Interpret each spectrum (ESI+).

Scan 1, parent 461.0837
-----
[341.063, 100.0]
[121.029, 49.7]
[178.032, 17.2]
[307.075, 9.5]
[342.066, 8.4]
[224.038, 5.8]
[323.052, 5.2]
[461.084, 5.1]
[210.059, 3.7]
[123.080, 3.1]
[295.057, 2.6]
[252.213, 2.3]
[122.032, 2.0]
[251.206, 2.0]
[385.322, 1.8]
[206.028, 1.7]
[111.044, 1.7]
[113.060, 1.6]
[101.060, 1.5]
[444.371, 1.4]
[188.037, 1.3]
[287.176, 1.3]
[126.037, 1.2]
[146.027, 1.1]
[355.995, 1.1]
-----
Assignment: Ranked ion formulas (unconfirmed): C21H21N2O6S2+, score 0.46. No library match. Retention 341 s.

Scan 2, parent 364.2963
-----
[364.296, 100.0] precursor
[304.264, 55.2] C20H34NO+
[346.286, 13.2] C21H36N3O+
[305.267, 6.8]
[286.253, 5.6] C20H32N+
[152.057, 4.7]
[128.082, 3.7] C5H10N3O+
[123.081, 3.2] C8H11O+
[115.075, 2.6] C6H11O2+
[101.060, 2.5] C5H9O2+
[113.060, 2.2]
[323.183, 2.1]
[169.086, 1.9]
[323.147, 1.8]
[145.050, 1.7]
[305.248, 1.6]
[345.273, 1.6]
[347.289, 1.5]
[203.091, 1.3]
[150.103, 1.3]
[109.101, 1.2]
[125.060, 1.2]
[111.044, 1.1]
[109.065, 1.1]
[121.101, 0.9]
[258.222, 0.9]
[193.083, 0.9]
[147.990, 0.8]
[276.270, 0.7]
[112.076, 0.7]
[287.256, 0.7]
[111.080, 0.7]
[318.289, 0.6]
[230.769, 0.6]
[167.007, 0.6]
[191.069, 0.6]
-----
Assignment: Tentative composition C21H38N3O2+. Retention 403 s.

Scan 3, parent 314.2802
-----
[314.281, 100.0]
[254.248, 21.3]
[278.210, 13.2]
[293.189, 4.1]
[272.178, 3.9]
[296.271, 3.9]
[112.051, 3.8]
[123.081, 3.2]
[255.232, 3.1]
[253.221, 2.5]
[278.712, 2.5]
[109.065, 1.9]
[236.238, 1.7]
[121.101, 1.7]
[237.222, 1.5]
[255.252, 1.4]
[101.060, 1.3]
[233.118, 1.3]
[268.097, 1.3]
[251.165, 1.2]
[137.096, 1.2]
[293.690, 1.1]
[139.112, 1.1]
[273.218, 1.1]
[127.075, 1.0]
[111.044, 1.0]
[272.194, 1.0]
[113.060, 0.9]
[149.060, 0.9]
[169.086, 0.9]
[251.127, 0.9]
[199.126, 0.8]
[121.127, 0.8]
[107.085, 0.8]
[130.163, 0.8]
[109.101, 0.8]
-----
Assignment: Neutral losses: H2O to 296.271. Low-mass fragments fit 139.112 C9H15O+, 121.101 C9H13+, 112.051 C4H6N3O+, 109.065 C7H9O+, 101.060 C5H9O2+. No confident formula. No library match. Retention 361 s.

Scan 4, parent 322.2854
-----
[304.275, 100.0] C19H34N3+
[136.087, 11.0] C7H10N3+
[305.279, 10.6]
[322.286, 5.4] precursor
-----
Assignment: Ion C19H36N3O+, likely [M+H]+ of C19H35N3O; structure open. Retention 398 s.

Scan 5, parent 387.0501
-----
[178.032, 100.0] C9H8NOS+
[387.051, 89.5] precursor
[220.010, 31.8] C7H10NO3S2+
[224.038, 21.3] C10H10NO3S+
[339.047, 9.9] C14H15N2O4S2+
[341.045, 8.0] C14H17N2O2S3+
[307.075, 7.1] C14H15N2O4S+
[182.031, 6.5] C5H12NO2S2+
[134.027, 5.8] C4H8NO2S+
[136.025, 5.7] C4H10NS2+
[237.069, 5.6] C11H13N2O2S+
[179.036, 4.5]
[137.006, 2.9]
[293.042, 2.4]
[268.014, 2.4]
[142.032, 2.3]
[254.031, 2.1]
[340.112, 2.1]
[123.081, 1.8]
[221.014, 1.8]
[266.229, 1.8]
[169.086, 1.8]
[150.988, 1.7]
[222.008, 1.6]
[225.042, 1.5]
[113.060, 1.4]
[311.052, 1.4]
[220.043, 1.4]
[273.033, 1.3]
[223.030, 1.2]
[120.044, 1.2]
[115.075, 1.2]
[205.020, 1.0]
-----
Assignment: Tentative composition C15H19N2O4S3+. Retention 369 s.

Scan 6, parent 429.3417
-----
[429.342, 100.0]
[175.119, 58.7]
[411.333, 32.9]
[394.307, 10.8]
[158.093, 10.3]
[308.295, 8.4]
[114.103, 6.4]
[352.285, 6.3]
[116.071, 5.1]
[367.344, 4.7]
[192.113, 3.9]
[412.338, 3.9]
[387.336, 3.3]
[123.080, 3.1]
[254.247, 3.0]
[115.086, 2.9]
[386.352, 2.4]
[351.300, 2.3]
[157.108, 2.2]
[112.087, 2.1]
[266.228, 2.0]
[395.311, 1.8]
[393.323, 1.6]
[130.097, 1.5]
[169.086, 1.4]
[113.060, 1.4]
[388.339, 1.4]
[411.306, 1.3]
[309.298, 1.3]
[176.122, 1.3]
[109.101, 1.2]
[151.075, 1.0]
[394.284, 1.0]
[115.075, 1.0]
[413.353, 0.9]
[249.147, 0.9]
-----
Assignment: Low-mass fragments fit 158.093 C6H12N3O2+, 123.080 C8H11O+, 116.071 C5H10NO2+, 114.103 C5H12N3+. No confident formula. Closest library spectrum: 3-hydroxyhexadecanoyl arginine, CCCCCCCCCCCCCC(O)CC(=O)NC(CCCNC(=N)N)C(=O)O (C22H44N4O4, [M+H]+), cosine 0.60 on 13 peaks; too weak to name it. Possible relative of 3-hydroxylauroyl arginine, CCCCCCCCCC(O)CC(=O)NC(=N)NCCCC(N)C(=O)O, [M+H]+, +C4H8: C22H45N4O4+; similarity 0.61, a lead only. Retention 367 s.

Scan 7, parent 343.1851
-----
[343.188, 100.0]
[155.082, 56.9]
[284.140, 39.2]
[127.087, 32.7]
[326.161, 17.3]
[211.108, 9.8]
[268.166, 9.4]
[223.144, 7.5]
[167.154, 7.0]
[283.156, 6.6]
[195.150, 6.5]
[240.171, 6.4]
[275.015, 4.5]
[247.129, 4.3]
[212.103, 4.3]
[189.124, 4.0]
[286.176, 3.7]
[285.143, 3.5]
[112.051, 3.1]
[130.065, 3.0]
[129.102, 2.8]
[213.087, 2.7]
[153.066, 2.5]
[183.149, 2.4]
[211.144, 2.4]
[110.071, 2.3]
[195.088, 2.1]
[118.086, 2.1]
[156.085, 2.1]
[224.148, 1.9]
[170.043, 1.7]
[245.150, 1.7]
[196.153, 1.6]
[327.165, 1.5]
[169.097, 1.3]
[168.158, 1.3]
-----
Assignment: Low-mass fragments fit 167.154 C10H19N2+, 155.082 C7H11N2O2+, 130.065 C9H8N+, 127.087 C6H11N2O+, 112.051 C4H6N3O+. No confident formula. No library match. Retention 69 s.

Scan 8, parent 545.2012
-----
[461.144, 100.0]
[443.133, 52.8]
[426.106, 23.1] C22H15F3N3O3+
[363.167, 19.8]
[444.115, 19.8]
[484.185, 17.2] C26H25F3N3O3+
[401.111, 13.6]
[462.147, 9.9]
[214.048, 9.3] C10H7F3NO+
[545.201, 9.2] precursor
[466.173, 8.3] C26H23F3N3O2+
[346.140, 6.0]
[383.100, 6.0]
[386.207, 5.3] C21H28N3O4+
[441.179, 5.2] C25H24F3N2O2+
[271.145, 4.6]
[527.191, 4.1] C27H26F3N4O4+
[196.037, 4.1]
[404.218, 3.7]
[228.139, 3.6]
[120.081, 3.3]
[116.071, 3.2]
[328.129, 3.1]
[229.155, 2.8]
[381.178, 2.7]
[445.121, 2.5]
[345.156, 2.4]
[364.170, 2.1]
[232.058, 2.0]
[427.110, 2.0]
[467.177, 2.0]
[261.127, 1.8]
[188.071, 1.6]
[240.027, 1.6]
[485.191, 1.6]
[248.103, 1.6]
-----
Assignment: Ion C27H28F3N4O5+, likely [M+H]+ of C27H27F3N4O5; structure open. Retention 230 s.

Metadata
Source: Pseudomonas sp. GV101
Acquired on: Q Exactive
Material: culture supernatant
Medium: R2A
Strain: Pseudomonas sp. GV101
Extract: methanol-water (1:1)
Method: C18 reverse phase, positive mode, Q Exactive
Dataset: Populus trees 153 microbial isolates
Tags: Populus tree, Plant-microbiome
